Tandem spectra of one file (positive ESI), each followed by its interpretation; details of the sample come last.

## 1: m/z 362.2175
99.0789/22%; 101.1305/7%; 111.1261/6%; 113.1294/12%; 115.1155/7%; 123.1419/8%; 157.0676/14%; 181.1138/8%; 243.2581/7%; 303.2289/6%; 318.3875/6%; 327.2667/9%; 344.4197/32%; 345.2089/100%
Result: Composition C17H32NO7+; not identified further. This scan alone may not settle the call. It comes off at 529 s.

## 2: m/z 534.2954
475.2598/100% = C22H45KO6P+ (C2H5NO lost); 478.3208/4%; 482.9531/4%; 499.3474/3%; 516.4316/5%; 517.2670/4%
Result: Probably LPC 16:0, C24H50NO7P, as [M+K]+. This scan alone may not settle the call. Confidence 0.74. It comes off at 461 s.

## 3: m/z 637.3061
337.0244/7% = C11H15O8P2+; 393.0872/16% = C15H23O8P2+; 469.1187/4% = C21H27O8P2+ (C12H24 lost); 525.1814/38% = C25H35O8P2+ (C8H16 lost); 581.2435/100% = C29H43O8P2+ (C4H8 lost); 637.3068/13% = precursor
Result: Best ion formula, uncertain: C33H51O8P2+. Another ion of the same compound would help confirm this. Confidence 0.58. It comes off at 476 s.

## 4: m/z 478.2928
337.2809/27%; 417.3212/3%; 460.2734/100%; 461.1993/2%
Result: Best ion formula, uncertain: C23H45NO7P+. Some main peaks are unassigned, so the spectrum may be mixed. It comes off at 432 s.

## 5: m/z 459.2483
146.9820/38% = C2H5NaO4P+; 176.9925/1%; 257.2481/1%; 313.2744/30% = C19H37O3+ (C2H4NaO4P lost); 335.2571/1%; 415.2227/5%; 459.2491/100% = precursor
Result: Tentatively C=COP(=O)(O)OCC(O)COC(=O)CCCCCCCCCCCCCCC or a related isomer (C21H41O7P, [M+Na]+). Confidence 0.51. It comes off at 457 s.
Ranked candidates for C21H41O7P [M+Na]+: C=COP(=O)(O)OCC(O)COC(=O)CCCCCCCCCCCCCCC (0.25) | CCCCCCCCCCCCCCCC(=O)OCC(O)COP1(=O)OCCO1 (in silico) (0.10) | none of these (0.65)

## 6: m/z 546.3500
146.9820/100% = C2H5NaO4P+; 341.3057/65% = C21H41O3+; 363.2879/3%; 487.2799/93% = C23H45NaO7P+ (C3H9N lost); 546.3544/19% = precursor
Result: Probably LPC 18:0, C26H54NO7P, as [M+Na]+. Confidence 0.74. It comes off at 527 s.

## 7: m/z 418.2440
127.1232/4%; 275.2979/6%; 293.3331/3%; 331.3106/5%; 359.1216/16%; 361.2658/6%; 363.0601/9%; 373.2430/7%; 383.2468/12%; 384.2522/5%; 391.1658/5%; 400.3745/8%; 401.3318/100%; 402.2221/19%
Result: Best ion formula, uncertain: C20H36NO8+. This scan alone may not settle the call. Some main peaks are unassigned, so the spectrum may be mixed. It comes off at 522 s.

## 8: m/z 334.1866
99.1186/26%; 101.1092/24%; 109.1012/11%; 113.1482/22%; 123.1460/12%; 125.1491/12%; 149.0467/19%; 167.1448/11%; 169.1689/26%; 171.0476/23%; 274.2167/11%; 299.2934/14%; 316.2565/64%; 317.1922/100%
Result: Best ion formula, uncertain: C15H28NO7+. This scan alone may not settle the call. It comes off at 429 s.

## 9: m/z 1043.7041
104.1071/57% = C5H14NO+; 125.0001/3%; 184.0738/99% = C5H15NO4P+; 258.1108/3%; 339.2903/3%; 504.3460/20%; 522.3567/100%; 523.3586/4%
Result: Composition C52H105N2O14P2+; not identified further. Confidence 0.99. It comes off at 470 s.

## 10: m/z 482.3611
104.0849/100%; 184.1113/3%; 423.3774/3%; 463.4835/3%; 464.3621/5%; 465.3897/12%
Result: Composition C24H53NO6P+; not identified further. This scan alone may not settle the call. It comes off at 496 s.

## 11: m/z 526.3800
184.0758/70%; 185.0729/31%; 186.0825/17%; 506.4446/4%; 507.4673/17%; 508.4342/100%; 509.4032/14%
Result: Best ion formula, uncertain: C26H55NO7P+. The selected precursor is its M+2 isotope peak. It comes off at 532 s.

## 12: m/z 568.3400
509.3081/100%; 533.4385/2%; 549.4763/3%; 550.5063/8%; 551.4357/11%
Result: Composition C28H52NNaO7P+; not identified further. This scan alone may not settle the call. Some main peaks are unassigned, so the spectrum may be mixed. It comes off at 442 s.

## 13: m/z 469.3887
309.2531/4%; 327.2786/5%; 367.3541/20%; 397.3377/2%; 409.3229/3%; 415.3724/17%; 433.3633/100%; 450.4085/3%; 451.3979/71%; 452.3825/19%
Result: Best ion formula, uncertain: C28H53O5+. This scan alone may not settle the call. It comes off at 447 s.

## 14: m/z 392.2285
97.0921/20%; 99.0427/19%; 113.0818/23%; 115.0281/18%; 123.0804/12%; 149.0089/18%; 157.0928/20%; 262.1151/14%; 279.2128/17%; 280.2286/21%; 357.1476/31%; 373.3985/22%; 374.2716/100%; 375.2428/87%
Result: Low-mass fragments fit 123.0804 C8H11O+, 113.0818 C4H9N4+. Formula: undetermined. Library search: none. It comes off at 517 s.

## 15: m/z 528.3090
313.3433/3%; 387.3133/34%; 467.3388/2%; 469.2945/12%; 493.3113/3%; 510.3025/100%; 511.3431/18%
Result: Composition C27H47NO7P+; not identified further. This scan alone may not settle the call. It comes off at 434 s.

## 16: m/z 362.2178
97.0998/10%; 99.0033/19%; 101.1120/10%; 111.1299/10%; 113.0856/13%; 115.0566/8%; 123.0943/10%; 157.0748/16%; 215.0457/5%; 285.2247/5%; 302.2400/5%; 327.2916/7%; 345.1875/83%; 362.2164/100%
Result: Composition C17H32NO7+; not identified further. This scan alone may not settle the call. It comes off at 485 s.

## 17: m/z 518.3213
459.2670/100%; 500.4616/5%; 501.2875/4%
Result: Composition C24H50NNaO7P+; not identified further. This scan alone may not settle the call. Some main peaks are unassigned, so the spectrum may be mixed. It comes off at 446 s.

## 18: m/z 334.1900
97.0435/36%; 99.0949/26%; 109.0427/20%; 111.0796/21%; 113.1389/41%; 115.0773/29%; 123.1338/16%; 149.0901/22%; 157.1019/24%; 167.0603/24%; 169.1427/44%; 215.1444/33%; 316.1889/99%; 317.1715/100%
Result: Low-mass fragments fit 157.1019 C12H13+. Formula: undetermined. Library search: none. It comes off at 421 s.

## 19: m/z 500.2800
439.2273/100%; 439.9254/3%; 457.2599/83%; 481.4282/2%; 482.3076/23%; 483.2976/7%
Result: Candidate ion formulas, none certain: C32H38NO4+ (score 0.57, explains 59%). Top candidate: [M+H]+ of C32H37NO4. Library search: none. It comes off at 427 s.

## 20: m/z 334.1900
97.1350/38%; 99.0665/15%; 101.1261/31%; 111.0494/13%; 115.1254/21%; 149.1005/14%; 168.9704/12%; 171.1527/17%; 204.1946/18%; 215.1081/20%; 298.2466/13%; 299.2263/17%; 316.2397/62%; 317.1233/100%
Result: Low-mass fragments fit 99.0665 C3H7N4+. Formula: undetermined. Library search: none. It comes off at 505 s.

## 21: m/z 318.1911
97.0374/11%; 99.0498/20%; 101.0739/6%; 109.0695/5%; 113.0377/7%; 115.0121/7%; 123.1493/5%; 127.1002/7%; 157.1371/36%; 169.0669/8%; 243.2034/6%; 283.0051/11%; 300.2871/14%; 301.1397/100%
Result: Composition C15H28NO6+; not identified further. This scan alone may not settle the call. Some main peaks are unassigned, so the spectrum may be mixed. It comes off at 433 s.

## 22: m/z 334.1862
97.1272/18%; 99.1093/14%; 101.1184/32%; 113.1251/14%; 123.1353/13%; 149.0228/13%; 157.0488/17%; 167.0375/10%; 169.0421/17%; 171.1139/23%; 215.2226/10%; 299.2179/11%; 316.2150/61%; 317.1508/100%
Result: Composition C15H28NO7+; not identified further. This scan alone may not settle the call. It comes off at 529 s.

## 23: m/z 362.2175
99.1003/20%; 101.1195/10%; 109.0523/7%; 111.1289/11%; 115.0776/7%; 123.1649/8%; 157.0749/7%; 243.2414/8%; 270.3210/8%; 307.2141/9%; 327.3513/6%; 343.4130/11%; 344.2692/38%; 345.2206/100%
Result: Composition C17H32NO7+; not identified further. This scan alone may not settle the call. It comes off at 421 s.

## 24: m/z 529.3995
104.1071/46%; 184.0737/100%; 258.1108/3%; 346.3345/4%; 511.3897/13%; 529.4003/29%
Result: Mass differences fit H2O to 511.3897. Low-mass fragments fit 104.1071 C5H14NO+. Candidate ion formulas, none certain: C25H58N2O7P+ (score 0.09, explains 96%). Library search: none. It comes off at 463 s.

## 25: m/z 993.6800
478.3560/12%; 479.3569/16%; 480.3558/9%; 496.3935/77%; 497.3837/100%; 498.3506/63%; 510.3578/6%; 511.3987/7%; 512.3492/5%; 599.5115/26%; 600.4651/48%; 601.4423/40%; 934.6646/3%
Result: Best ion formula, uncertain: C48H101N2O14P2+. The selected precursor is its M+2 isotope peak. Confidence 0.84. It comes off at 456 s.

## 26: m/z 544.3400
104.1070/45% = C5H14NO+; 146.9822/4%; 485.2648/100% = C23H43NaO7P+ (C3H9N lost); 544.3383/25% = precursor
Result: Probably LPC 18:1, C26H52NO7P, as [M+Na]+. Another ion of the same compound would help confirm this. Confidence 0.83. It comes off at 467 s.

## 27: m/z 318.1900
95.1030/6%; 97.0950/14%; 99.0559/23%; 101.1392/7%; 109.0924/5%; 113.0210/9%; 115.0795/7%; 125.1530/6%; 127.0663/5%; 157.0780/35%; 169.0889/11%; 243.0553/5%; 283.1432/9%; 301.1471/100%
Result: Best ion formula, uncertain: C15H28NO6+. This scan alone may not settle the call. Some main peaks are unassigned, so the spectrum may be mixed. It comes off at 498 s.

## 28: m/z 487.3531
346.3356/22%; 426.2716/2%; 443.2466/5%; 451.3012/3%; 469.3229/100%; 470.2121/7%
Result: Best ion formula, uncertain: C29H47N2O4+. This scan alone may not settle the call. It comes off at 491 s.

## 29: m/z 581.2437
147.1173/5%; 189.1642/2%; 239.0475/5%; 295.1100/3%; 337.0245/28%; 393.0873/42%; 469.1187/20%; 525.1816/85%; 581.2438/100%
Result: Mass differences fit C4H8 to 525.1816. Low-mass fragments fit 147.1173 C11H15+. Formula: undetermined. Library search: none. It comes off at 481 s.

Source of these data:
Sample origin: Homo sapiens
Mass spectrometer: LTQ Velos ETD
Sample: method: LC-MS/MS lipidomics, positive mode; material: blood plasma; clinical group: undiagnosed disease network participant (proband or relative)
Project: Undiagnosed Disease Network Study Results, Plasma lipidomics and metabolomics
